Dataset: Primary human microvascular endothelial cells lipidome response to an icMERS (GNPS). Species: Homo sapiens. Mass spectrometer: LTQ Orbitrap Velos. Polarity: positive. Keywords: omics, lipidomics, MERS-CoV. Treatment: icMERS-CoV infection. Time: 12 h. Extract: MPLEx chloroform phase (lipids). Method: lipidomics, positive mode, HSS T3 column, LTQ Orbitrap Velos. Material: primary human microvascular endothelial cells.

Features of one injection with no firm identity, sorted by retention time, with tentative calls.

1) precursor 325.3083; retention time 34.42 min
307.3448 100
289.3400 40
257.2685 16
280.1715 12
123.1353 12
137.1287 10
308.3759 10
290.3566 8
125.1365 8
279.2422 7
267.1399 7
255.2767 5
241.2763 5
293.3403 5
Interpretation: The ion is C21H41O2+. A better scan would help confirm this.

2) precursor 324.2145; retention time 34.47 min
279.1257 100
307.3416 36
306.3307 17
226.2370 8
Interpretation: Tentative composition C18H30NO4+.

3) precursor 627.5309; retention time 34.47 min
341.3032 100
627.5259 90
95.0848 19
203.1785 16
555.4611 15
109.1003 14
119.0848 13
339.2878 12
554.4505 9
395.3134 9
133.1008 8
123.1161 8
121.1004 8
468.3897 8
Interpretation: Ranked ion formulas (unconfirmed): C41H71O4+ 0.73. Top candidate: [M+H]+ of C41H70O4. Assuming C41H71O4+: fragment formulas: 395.3134 C24H43O4+, 341.3032 C21H41O3+, 339.2878 C21H39O3+, 203.1785 C15H23+, 133.1008 C10H13+, 123.1161 C9H15+, 121.1004 C9H13+, 119.0848 C9H11+, 109.1003 C8H13+, 95.0848 C7H11+.

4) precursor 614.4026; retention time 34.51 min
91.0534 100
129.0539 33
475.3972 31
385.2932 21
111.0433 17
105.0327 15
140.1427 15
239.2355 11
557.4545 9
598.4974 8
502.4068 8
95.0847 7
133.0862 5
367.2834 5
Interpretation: Likely formula C36H52O7 ([M+NH4]+, ion C36H56NO7+).
Fragment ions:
- 91.0534: C7H7+
- 95.0847: C7H11+
- 105.0327: C7H5O+
- 111.0433: C6H7O2+
- 129.0539: C6H9O3+
- 239.2355: C16H31O+
- 367.2834: C22H39O4+
- 385.2932: C22H41O5+
Structure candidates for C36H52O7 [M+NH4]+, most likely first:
- 0.18 CCCCCCCCCCCCCCCC(=O)OCC(O)C1OC(c2ccccc2)OC2COC(c3ccccc3)OC21
- 0.10 CC(C)CCCCCCCCCCCCC(=O)OCC(O)C1OC(c2ccccc2)OC2COC(c3ccccc3)OC21
- 0.72 other

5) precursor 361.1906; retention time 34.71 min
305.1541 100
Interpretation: Tentative composition C21H30O3P+. A better scan would help confirm this. Much of the strong signal is not assigned to this ion.

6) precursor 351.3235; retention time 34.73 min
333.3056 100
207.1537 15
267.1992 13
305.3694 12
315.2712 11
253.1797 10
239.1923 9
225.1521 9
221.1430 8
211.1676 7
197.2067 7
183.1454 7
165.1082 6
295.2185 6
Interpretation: The ion is C23H43O2+. A better scan would help confirm this. Much of the strong signal is not assigned to this ion.

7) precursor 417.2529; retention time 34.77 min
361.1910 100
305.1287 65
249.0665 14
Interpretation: Ranked ion formulas (unconfirmed): C25H38O3P+ 0.28; C26H38ClO2+ 0.09. Neutral losses: C4H8 to 361.1910.

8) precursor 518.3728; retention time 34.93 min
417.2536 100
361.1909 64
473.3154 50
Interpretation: Ranked ion formulas (unconfirmed): C31H53NO3P+ 0.25. Neutral losses: C2H7N to 473.3154.

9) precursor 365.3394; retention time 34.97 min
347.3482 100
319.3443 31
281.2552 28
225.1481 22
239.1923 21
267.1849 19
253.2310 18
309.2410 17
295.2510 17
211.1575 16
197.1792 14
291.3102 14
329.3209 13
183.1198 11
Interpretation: The ion is C24H45O2+. A better scan would help confirm this. Much of the strong signal is not assigned to this ion.

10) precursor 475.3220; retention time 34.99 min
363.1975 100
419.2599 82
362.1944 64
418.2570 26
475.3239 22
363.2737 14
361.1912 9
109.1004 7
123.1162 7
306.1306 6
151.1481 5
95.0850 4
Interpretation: Neutral losses: C4H8 to 419.2599. By mass alone: 123.1162 C9H15+, 109.1004 C8H13+.

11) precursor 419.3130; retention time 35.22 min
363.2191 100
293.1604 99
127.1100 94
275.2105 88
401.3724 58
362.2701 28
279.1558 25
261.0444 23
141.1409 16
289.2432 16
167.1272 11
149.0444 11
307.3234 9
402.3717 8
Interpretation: Tentative composition C26H43O4+. A better scan would help confirm this. Much of the strong signal is not assigned to this ion.

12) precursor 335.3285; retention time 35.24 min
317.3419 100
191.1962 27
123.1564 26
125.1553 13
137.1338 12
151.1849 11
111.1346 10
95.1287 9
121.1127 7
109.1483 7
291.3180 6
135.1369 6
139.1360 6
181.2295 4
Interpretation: The ion is C23H43O+. A better scan would help confirm this. Much of the strong signal is not assigned to this ion.

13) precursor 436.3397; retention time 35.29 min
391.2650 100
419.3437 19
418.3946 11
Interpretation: The ion is C26H46NO4+. A better scan would help confirm this. Much of the strong signal is not assigned to this ion.

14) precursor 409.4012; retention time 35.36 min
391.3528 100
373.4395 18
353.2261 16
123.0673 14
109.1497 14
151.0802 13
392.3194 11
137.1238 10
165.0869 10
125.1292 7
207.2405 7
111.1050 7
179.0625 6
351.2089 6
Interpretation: The ion is C27H53O2+. A better scan would help confirm this. Much of the strong signal is not assigned to this ion.

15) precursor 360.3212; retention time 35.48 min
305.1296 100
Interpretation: The ion is C22H43NNaO+. Another ion of the same compound would help confirm this. Much of the strong signal is not assigned to this ion.

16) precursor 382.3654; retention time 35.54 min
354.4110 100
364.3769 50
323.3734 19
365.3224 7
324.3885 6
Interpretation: The ion is C24H48NO2+. A better scan would help confirm this. Much of the strong signal is not assigned to this ion.

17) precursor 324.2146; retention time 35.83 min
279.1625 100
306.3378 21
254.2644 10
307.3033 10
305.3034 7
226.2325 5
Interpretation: Tentative composition C18H30NO4+. A better scan would help confirm this.

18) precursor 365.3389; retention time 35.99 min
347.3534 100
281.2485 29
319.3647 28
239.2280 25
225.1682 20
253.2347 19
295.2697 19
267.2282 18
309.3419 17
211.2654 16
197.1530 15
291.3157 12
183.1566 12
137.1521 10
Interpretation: The ion is C24H45O2+. A better scan would help confirm this. Much of the strong signal is not assigned to this ion.

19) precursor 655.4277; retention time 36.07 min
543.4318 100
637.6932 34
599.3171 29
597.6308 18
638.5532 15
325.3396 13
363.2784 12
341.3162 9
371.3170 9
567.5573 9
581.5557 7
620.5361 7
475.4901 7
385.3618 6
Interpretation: The ion is C38H59N2O7+. Another ion of the same compound would help confirm this.

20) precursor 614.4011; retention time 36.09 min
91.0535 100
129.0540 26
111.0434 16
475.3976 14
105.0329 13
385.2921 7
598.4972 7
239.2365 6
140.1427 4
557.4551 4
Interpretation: Likely formula C36H52O7 ([M+NH4]+, ion C36H56NO7+).
Fragment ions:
- 91.0535: C7H7+
- 105.0329: C7H5O+
- 111.0434: C6H7O2+
- 129.0540: C6H9O3+
- 239.2365: C16H31O+
- 385.2921: C22H41O5+
- 475.3976: C30H53NO3+•
Structure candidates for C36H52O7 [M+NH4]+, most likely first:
- 0.18 CCCCCCCCCCCCCCCC(=O)OCC(O)C1OC(c2ccccc2)OC2COC(c3ccccc3)OC21
- 0.10 CC(C)CCCCCCCCCCCCC(=O)OCC(O)C1OC(c2ccccc2)OC2COC(c3ccccc3)OC21
- 0.72 other

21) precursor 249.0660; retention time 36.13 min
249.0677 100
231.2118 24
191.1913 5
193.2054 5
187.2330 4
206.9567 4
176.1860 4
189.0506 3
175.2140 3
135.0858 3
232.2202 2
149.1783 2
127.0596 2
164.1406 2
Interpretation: The ion is C13H14O3P+. A better scan would help confirm this.

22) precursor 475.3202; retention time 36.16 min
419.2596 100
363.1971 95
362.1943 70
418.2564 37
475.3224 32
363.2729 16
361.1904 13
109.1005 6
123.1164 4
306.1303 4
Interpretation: Neutral losses: C4H8 to 419.2596. By mass alone: 109.1005 C8H13+.

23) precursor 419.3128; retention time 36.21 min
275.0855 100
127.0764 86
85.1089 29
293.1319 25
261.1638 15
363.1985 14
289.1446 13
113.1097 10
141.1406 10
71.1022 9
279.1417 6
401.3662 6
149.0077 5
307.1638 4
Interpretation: The ion is C26H43O4+. A better scan would help confirm this. Much of the strong signal is not assigned to this ion.

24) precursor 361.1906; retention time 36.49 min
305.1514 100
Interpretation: Tentative composition C21H30O3P+. A better scan would help confirm this. Much of the strong signal is not assigned to this ion.

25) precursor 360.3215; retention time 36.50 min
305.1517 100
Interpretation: Tentative composition C22H43NNaO+. Another ion of the same compound would help confirm this. Much of the strong signal is not assigned to this ion.

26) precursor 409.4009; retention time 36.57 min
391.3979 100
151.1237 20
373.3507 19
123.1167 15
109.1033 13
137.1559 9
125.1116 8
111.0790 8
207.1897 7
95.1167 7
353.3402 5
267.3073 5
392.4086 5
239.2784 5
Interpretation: The ion is C27H53O2+. A better scan would help confirm this. Much of the strong signal is not assigned to this ion.

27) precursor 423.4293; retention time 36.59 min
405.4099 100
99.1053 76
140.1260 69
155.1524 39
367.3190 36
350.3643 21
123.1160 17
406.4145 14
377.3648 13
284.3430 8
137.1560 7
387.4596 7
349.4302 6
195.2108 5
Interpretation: Tentative composition C27H55N2O+. A better scan would help confirm this. Much of the strong signal is not assigned to this ion.

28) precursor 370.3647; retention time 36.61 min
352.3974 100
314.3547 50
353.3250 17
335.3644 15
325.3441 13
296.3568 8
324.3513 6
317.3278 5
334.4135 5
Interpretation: Tentative composition C23H48NO2+. A better scan would help confirm this.

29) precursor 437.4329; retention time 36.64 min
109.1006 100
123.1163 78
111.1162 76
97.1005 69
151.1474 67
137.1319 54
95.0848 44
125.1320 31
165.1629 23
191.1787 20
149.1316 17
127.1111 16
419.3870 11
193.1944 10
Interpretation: Likely formula C29H56O2 ([M+H]+, ion C29H57O2+).
Fragment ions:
- 95.0848: C7H11+
- 97.1005: C7H13+
- 109.1006: C8H13+
- 111.1162: C8H15+
- 123.1163: C9H15+
- 125.1320: C9H17+
- 127.1111: C8H15O+
- 137.1319: C10H17+
- 149.1316: C11H17+
- 151.1474: C11H19+
- 165.1629: C12H21+
- 191.1787: C14H23+
- 193.1944: C14H25+
